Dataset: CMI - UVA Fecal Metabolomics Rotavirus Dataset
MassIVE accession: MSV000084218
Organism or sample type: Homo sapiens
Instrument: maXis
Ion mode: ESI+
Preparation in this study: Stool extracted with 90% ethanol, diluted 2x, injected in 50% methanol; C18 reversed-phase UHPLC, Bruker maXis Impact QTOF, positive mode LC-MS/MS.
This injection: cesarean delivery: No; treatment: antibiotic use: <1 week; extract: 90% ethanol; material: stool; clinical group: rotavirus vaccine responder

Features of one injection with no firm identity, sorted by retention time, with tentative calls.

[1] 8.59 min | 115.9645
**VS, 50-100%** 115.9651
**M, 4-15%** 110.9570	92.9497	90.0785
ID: Reads as inorganic or metal-containing ion. This scan alone may not settle the call. (p = 0.77)

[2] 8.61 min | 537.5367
**VS, 50-100%** 282.2821 [C18H36NO+]
**S, 15-50%** 537.5392 [C34H69N2O2+ precursor]	299.3060 [C18H39N2O+]	283.2823	281.2989
**M, 4-15%** 300.3133
ID: [M+H]+ of C34H68N2O2; a weak lead is N-[2-(hexadecanoylamino)ethyl]hexadecanamide, CCCCCCCCCCCCCCCC(=O)NCCNC(=O)CCCCCCCCCCCCCCC or something close to it. This scan alone may not settle the call. (p = 0.61).
Candidates for C34H68N2O2 [M+H]+, with the chance of each: N-[2-(hexadecanoylamino)ethyl]hexadecanamide, CCCCCCCCCCCCCCCC(=O)NCCNC(=O)CCCCCCCCCCCCCCC, p=0.61 | something else, p=0.39

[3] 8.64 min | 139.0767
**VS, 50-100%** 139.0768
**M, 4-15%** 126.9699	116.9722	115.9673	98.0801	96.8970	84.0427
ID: Best ion formula, uncertain: C8H11O2+. This scan alone may not settle the call.

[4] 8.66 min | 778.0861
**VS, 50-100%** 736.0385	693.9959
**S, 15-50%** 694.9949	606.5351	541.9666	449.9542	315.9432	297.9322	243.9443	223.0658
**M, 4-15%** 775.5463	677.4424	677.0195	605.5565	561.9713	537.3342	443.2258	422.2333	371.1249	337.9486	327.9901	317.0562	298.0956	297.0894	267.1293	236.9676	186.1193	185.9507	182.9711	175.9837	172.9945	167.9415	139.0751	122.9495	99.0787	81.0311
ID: Mass differences fit C3H6 to 736.0385.

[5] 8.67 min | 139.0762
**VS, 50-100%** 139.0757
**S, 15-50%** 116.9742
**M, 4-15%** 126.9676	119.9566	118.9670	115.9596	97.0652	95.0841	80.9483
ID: Best ion formula, uncertain: C8H11O2+. This scan alone may not settle the call.

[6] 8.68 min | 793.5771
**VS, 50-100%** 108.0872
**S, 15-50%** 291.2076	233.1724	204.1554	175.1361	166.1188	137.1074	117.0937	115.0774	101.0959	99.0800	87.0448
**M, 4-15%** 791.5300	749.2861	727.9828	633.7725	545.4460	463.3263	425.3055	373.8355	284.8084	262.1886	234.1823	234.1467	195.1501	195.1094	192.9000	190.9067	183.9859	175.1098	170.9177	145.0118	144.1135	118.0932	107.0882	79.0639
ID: Low-mass fragments fit 144.1135 C6H14N3O+, 137.1074 C8H13N2+, 87.0448 C4H7O2+.

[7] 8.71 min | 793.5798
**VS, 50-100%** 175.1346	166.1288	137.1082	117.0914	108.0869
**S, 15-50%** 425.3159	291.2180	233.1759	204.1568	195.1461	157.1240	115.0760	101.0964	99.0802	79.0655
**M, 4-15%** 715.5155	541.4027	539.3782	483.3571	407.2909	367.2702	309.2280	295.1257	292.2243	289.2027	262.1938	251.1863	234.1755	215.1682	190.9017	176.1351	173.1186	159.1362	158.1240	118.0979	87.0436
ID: Low-mass fragments fit 173.1186 C9H17O3+, 157.1240 C9H17O2+, 137.1082 C8H13N2+, 118.0979 C4H12N3O+, 87.0436 C4H7O2+.

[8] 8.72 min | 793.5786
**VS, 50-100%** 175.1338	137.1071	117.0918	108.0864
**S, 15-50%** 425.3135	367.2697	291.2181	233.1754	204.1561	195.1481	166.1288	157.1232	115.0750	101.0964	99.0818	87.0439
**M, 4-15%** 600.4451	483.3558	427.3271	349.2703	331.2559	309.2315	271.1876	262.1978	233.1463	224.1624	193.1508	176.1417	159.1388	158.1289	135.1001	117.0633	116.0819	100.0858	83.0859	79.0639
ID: Low-mass fragments fit 117.0918 C6H13O2+, 116.0819 C4H10N3O+, 99.0818 C6H11O+, 87.0439 C4H7O2+, 83.0859 C6H11+.

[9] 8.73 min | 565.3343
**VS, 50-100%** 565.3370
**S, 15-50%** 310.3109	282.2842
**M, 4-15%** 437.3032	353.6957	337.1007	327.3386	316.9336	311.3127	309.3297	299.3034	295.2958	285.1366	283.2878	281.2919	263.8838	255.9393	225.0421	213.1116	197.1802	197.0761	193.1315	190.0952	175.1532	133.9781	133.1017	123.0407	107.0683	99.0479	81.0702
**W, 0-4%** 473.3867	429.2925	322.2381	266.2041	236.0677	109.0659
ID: Low-mass fragments fit 133.1017 C10H13+, 109.0659 C7H9O+, 81.0702 C6H9+.

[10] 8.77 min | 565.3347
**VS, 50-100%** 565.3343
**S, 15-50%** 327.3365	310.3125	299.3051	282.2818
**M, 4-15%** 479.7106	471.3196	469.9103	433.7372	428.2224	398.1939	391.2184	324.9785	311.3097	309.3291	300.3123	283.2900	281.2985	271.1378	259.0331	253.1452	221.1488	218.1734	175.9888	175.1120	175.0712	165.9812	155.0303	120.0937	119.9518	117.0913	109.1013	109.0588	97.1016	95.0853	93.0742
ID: Low-mass fragments fit 109.1013 C8H13+, 97.1016 C7H13+, 95.0853 C7H11+.

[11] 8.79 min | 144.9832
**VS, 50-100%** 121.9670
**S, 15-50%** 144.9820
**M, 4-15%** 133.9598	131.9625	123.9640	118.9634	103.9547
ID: Reads as inorganic or metal-containing ion. (p = 0.80)

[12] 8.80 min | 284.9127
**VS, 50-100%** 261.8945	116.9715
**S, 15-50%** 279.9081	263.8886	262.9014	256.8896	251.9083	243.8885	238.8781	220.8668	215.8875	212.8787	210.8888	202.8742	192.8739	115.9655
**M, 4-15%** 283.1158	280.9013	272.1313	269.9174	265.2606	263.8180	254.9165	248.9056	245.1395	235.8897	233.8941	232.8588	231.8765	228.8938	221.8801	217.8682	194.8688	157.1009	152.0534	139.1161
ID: Reads as inorganic or metal-containing ion. (p = 0.65)

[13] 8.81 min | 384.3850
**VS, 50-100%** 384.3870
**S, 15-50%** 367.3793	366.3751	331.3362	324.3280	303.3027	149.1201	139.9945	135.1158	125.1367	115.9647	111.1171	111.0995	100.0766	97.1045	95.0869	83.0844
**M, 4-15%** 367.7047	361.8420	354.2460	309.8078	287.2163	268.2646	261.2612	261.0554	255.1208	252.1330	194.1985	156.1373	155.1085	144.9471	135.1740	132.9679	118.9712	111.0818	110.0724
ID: Best ion formula, uncertain: C24H50NO2+.

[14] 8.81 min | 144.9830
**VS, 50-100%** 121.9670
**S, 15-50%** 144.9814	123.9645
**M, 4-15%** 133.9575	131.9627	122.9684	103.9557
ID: Reads as inorganic or metal-containing ion. (p = 0.80)

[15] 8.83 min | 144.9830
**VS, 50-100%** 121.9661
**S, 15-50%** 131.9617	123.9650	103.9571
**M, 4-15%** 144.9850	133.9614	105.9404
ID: Reads as inorganic or metal-containing ion. (p = 0.80)

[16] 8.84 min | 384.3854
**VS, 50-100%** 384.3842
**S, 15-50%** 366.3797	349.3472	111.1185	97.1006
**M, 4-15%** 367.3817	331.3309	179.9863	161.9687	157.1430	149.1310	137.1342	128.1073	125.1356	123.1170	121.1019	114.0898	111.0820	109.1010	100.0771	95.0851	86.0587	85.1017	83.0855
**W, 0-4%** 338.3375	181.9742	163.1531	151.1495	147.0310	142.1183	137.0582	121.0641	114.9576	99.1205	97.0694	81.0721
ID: Best ion formula, uncertain: C24H50NO2+.
